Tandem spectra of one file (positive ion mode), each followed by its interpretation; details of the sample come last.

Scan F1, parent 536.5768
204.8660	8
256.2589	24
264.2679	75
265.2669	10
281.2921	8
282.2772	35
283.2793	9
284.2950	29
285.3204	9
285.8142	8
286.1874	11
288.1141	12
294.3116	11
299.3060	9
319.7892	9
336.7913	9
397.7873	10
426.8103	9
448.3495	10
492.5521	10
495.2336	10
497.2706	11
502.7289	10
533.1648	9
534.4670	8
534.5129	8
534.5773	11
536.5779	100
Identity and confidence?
Best ion formula, uncertain: C36H74NO+. Observed at 13.0 min.

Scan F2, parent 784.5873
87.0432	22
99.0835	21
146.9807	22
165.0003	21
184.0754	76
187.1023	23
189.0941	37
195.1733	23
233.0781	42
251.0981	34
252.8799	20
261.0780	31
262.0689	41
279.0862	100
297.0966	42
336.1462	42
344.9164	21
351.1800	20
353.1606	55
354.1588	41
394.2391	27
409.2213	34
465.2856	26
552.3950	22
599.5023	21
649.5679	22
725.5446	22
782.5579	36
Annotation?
Best ion formula, uncertain: C44H83NO8P+. Observed at 12.4 min.

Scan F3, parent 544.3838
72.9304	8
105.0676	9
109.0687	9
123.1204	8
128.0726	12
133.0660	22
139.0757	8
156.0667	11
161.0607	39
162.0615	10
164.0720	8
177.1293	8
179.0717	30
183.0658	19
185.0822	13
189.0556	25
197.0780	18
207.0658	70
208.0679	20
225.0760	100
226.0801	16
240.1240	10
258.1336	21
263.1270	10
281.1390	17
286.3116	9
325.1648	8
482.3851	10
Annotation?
No confident formula. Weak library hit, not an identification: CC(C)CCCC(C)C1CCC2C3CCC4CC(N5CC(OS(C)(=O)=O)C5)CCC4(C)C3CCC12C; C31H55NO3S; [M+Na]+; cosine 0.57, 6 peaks. Observed at 9.4 min.

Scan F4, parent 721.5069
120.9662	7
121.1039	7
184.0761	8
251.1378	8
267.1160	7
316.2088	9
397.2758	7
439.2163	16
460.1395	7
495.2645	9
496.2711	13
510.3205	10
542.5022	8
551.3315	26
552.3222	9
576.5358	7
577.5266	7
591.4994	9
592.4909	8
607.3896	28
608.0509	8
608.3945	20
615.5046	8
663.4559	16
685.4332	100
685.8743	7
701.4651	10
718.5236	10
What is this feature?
Best ion formula, uncertain: C44H70N2O4P+. This ion alone may not settle the call. Some main peaks are unassigned, so the spectrum may be mixed. Observed at 12.8 min.

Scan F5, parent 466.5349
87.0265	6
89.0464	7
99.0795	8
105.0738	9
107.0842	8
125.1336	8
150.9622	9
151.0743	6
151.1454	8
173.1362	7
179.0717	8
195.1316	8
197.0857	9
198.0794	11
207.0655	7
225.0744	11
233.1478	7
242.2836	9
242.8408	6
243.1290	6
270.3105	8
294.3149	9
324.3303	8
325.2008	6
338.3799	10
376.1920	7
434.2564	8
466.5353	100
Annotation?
Best ion formula, uncertain: C32H68N+. Observed at 9.3 min.

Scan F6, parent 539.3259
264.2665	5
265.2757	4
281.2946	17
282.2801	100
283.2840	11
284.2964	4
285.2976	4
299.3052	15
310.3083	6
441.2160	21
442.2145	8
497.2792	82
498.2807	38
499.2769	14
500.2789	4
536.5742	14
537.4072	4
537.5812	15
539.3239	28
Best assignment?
The ion is C31H49NaO4P+. This ion alone may not settle the call. Some main peaks are unassigned, so the spectrum may be mixed. Observed at 10.3 min.

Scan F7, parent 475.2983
91.0553	5	C7H7+
92.0672	4
143.0860	4	C11H11+
147.1182	4	C11H15+
150.1012	4
159.1169	8	C12H15+
174.1321	11
175.0232	7
190.1626	5
202.1272	8
202.8933	4
213.0723	5
238.1465	5
242.2804	5
251.0466	100	C12H12O4P+
252.0504	30
253.0473	7
253.0821	7
307.1097	66	C16H20O4P+ loss of C12H24
308.1133	9
325.1183	5
363.1718	57	C20H28O4P+ loss of C8H16
364.1737	17
365.1890	4	C20H30O4P+ loss of C8H14
372.3539	4
377.2220	4	C22H34O3P+ loss of C6H10O
419.2507	9
475.2973	6	C28H44O4P+ (precursor)
Which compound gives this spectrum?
Best ion formula, uncertain: C28H44O4P+. This scan alone may not settle the call. Observed at 8.2 min.
Ranked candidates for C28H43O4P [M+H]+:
  0.15 CC(C)(C)CC(C)(C)c1ccc(OP(=O)(O)Oc2ccc(C(C)(C)CC(C)(C)C)cc2)cc1
  0.09 bis(4-tert-butylphenyl) 2-ethylhexyl phosphate, CCCCC(CC)COP(=O)(Oc1ccc(C(C)(C)C)cc1)Oc1ccc(C(C)(C)C)cc1
  0.06 bis(2,4-ditert-butylphenyl) hydrogen phosphate, CC(C)(C)c1ccc(OP(=O)(O)Oc2ccc(C(C)(C)C)cc2C(C)(C)C)c(C(C)(C)C)c1
  0.03 bis(4-octylphenyl) hydrogen phosphate, CCCCCCCCc1ccc(OP(=O)(O)Oc2ccc(CCCCCCCC)cc2)cc1
  0.67 something else

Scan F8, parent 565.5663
281.2979	26
282.2806	99	C18H36NO+
283.2846	21
284.2951	4	C18H38NO+
299.3045	30	C18H39N2O+
300.3108	5
309.3285	24	C20H41N2+
310.3103	100	C20H40NO+
311.3133	30
327.3384	26	C20H43N2O+
328.3439	8
565.5638	6	C36H73N2O2+ (precursor)
What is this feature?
Likely N-[2-(hexadecanoylamino)ethyl]octadecanamide, CCCCCCCCCCCCCCCCCC(=O)NCCNC(=O)CCCCCCCCCCCCCCC or a close isomer (C36H72N2O2, [M+H]+). Observed at 10.3 min.
Ranked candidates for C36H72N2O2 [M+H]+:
  0.72 N-[2-(hexadecanoylamino)ethyl]octadecanamide, CCCCCCCCCCCCCCCCCC(=O)NCCNC(=O)CCCCCCCCCCCCCCC
  0.28 something else

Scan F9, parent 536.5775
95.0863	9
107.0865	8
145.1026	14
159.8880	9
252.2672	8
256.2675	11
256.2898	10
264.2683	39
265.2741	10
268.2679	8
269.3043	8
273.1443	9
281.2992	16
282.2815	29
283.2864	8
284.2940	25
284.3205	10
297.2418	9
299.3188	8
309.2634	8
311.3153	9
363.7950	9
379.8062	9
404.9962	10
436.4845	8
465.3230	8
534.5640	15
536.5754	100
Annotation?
Best ion formula, uncertain: C36H74NO+. This scan alone may not settle the call. Observed at 13.0 min.

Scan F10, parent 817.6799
54.9281	7
124.9980	11	C4HN2O3+
166.0668	9
184.0745	100
185.0777	16
207.9960	7
266.1100	7
288.9718	9
293.0818	10
293.2077	9
360.0187	7
366.1890	9
424.7773	7
449.2845	6
468.9097	6
503.3665	6
550.5651	6
557.9217	6
630.3140	8
673.6027	6
673.6440	7
701.1183	6
706.6506	6	C41H89NO5P+ loss of C5H5NO2
719.6188	9
725.5553	8
728.2242	6
759.4171	6
815.5227	14
Which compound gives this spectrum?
Likely the lipid PC O-38:2 (C46H90NO7P, [M+NH4]+). Observed at 7.2 min.

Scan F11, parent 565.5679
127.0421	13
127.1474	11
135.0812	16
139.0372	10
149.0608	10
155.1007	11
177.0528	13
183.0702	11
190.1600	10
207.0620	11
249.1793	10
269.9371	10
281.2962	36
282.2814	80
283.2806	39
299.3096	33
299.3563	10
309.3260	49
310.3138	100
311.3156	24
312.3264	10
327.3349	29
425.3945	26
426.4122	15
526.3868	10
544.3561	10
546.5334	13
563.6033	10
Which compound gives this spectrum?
Best ion formula, uncertain: C36H73N2O2+. Some main peaks are unassigned, so the spectrum may be mixed. Observed at 10.1 min.

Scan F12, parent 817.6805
104.1079	6	C5H14NO+
142.0889	6
144.0719	6
168.0628	6
175.9433	5
184.0742	100
185.0781	15
207.9958	8
219.1354	7	C9H19N2O4+
256.2317	7
296.1999	6
372.7026	5
391.2050	6
430.8904	6
451.2238	7
506.6935	9
544.3410	7
673.4311	6
673.5859	7
674.6077	9	C43H80NO4+ loss of C3H14NO3P
675.6260	8
675.6718	5
676.6148	8
677.6004	6
699.5703	6	C41H80O6P+ loss of C5H14N2O
709.4843	7
757.5871	7
817.6866	10	C46H94N2O7P+ (precursor)
What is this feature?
Likely the lipid PC O-38:2 (C46H90NO7P, [M+NH4]+). Observed at 7.8 min.

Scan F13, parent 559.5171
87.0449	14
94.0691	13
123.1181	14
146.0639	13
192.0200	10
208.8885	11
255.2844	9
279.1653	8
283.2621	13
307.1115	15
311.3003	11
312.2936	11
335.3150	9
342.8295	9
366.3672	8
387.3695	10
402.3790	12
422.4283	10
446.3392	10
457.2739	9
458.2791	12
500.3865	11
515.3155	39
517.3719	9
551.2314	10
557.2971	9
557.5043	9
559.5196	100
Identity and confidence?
Small ions: 123.1181 C9H15+, 87.0449 C4H7O2+. No confident formula. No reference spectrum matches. Observed at 11.0 min.

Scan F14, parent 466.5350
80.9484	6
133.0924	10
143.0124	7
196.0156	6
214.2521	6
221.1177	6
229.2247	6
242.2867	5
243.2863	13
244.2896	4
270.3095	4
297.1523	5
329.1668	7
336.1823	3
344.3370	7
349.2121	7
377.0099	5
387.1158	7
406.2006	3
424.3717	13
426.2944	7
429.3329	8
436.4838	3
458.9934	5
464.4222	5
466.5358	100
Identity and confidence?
Best ion formula, uncertain: C32H68N+. Observed at 10.9 min.

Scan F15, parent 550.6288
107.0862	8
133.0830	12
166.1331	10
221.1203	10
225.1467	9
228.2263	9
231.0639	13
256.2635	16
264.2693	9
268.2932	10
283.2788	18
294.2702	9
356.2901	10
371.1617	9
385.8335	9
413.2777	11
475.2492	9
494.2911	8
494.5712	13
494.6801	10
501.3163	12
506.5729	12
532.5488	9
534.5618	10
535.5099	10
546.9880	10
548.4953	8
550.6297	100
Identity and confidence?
Best ion formula, uncertain: C38H80N+. Some main peaks are unassigned, so the spectrum may be mixed. Observed at 12.1 min.

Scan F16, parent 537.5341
131.0543	5
173.0730	4
196.1432	6
221.1112	5
234.1895	5
242.2428	4
264.2700	11	C18H34N+
271.2705	4
271.3163	6
281.2943	12	C18H37N2+
282.2789	100	C18H36NO+
283.2811	11
284.2909	6
299.3059	13	C18H39N2O+
307.2518	5
311.2824	4
311.3094	4
322.2173	7
336.8008	8
339.2463	4
409.2179	4
426.7928	6
480.5545	4
492.5523	5
520.5930	5
534.4977	4
534.5519	4
What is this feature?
Best ion formula, uncertain: C34H69N2O2+. Observed at 11.0 min.
Ranked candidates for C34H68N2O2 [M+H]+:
  0.38 N-[2-(hexadecanoylamino)ethyl]hexadecanamide, CCCCCCCCCCCCCCCC(=O)NCCNC(=O)CCCCCCCCCCCCCCC
  0.62 something else

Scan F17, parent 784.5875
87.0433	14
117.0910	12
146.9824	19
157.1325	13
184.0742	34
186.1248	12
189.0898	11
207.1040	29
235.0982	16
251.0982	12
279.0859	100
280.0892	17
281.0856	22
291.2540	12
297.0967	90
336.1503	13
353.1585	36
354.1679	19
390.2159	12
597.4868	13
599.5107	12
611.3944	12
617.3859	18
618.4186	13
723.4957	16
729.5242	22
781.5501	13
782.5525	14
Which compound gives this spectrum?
Best ion formula, uncertain: C44H83NO8P+. Observed at 12.3 min.

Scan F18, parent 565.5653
71.0447	8
81.0716	10
95.0850	9	C7H11+
131.0907	8
133.0828	8
168.0729	10
186.2137	8
195.0922	10
233.1806	10
281.2961	18	C18H37N2+
282.1835	11
282.2781	81	C18H36NO+
282.3076	22
283.2804	20
284.2879	10
299.2556	10
299.3051	17	C18H39N2O+
300.3026	10
309.3270	26	C20H41N2+
310.3091	100	C20H40NO+
311.3126	20
312.3424	10
327.3366	36	C20H43N2O+
353.3017	10
516.3363	11
519.5347	9
562.3591	10
563.3610	11
Which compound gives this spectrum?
Best ion formula, uncertain: C36H73N2O2+. Observed at 10.8 min.
Ranked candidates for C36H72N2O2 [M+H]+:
  0.18 N-[2-(hexadecanoylamino)ethyl]octadecanamide, CCCCCCCCCCCCCCCCCC(=O)NCCNC(=O)CCCCCCCCCCCCCCC
  0.10 N-[4-(hexadecanoylamino)butyl]hexadecanamide, CCCCCCCCCCCCCCCC(=O)NCCCCNC(=O)CCCCCCCCCCCCCCC
  0.72 something else

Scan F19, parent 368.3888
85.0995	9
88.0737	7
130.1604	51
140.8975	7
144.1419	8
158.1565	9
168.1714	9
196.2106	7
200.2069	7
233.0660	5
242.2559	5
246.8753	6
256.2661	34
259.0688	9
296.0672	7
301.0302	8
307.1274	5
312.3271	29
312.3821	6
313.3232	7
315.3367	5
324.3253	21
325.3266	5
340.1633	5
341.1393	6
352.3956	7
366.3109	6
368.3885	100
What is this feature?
The ion is C24H50NO+. Observed at 11.0 min.

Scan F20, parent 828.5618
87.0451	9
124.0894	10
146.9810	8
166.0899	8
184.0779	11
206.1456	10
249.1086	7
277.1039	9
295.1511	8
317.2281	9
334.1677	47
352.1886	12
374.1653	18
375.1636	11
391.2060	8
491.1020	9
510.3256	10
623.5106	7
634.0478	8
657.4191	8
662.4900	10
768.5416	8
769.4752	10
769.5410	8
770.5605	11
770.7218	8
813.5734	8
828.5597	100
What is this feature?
Losses from the precursor: C2H4O2 to 768.5416. Small ions: 87.0451 C4H7O2+. No confident formula. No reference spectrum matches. Observed at 11.0 min.

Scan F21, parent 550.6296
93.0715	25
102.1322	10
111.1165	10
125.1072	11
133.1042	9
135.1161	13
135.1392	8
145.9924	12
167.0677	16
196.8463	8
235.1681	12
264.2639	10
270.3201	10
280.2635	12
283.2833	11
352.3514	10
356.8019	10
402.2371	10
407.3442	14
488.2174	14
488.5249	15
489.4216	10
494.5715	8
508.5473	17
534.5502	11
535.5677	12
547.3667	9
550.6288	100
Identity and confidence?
Small ions: 125.1072 C7H13N2+, 111.1165 C8H15+. No confident formula. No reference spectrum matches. Observed at 11.5 min.

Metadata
Source given for the study: Homo sapiens
MS platform: maXis
Preparation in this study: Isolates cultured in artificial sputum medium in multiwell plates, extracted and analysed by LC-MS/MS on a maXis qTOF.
Medium: artificial sputum medium
Material: culture
Title: CF Strains ASM Media
Keywords: Cystic Fibrosis, isolates, pathogen
MassIVE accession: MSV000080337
